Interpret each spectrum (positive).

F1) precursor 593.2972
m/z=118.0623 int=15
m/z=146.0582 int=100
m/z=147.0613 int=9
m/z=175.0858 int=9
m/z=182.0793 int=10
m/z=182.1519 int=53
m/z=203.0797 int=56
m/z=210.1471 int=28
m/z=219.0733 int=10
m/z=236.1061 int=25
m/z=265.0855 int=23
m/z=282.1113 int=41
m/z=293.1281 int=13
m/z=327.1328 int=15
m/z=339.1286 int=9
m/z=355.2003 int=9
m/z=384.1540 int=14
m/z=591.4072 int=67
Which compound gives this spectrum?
Best ion formula, uncertain: C32H41N4O7+. (p = 0.87). Observed at 328 s.
Annotated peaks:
  118.0623 C3H8N3O2+
  175.0858 C10H11N2O+
  219.0733 C6H11N4O5+
  339.1286 C14H19N4O6+
  384.1540 C20H22N3O5+

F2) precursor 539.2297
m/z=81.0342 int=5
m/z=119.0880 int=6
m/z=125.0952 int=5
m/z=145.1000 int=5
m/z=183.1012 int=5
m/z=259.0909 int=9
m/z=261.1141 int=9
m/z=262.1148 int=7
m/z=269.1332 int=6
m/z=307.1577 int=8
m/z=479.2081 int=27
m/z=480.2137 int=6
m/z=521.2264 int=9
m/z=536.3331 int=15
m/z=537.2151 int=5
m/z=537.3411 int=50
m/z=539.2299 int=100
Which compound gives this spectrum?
Composition C28H36NaO9+; not identified further. Another ion of the same compound would help confirm this. Observed at 287 s.

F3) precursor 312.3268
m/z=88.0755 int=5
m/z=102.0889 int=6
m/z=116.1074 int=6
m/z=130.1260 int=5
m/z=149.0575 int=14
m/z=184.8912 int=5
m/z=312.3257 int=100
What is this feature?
Best ion formula, uncertain: C20H42NO+. This scan alone may not settle the call. Observed at 544 s.

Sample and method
Source: Homo sapiens
Mass spectrometer: maXis
Study design: Pregnant participants took a probiotic supplement intended to promote a vaginal microbiome associated with lower risk of spontaneous preterm birth. Vaginal swabs, rectal swabs and urine were collected before and after supplementation and profiled by untargeted LC-MS/MS.
Run details: method: C18 RP-UHPLC, positive, Bruker maXis Impact; material: rectal swab; treatment: before probiotic supplement; clinical group: pregnant
Dataset: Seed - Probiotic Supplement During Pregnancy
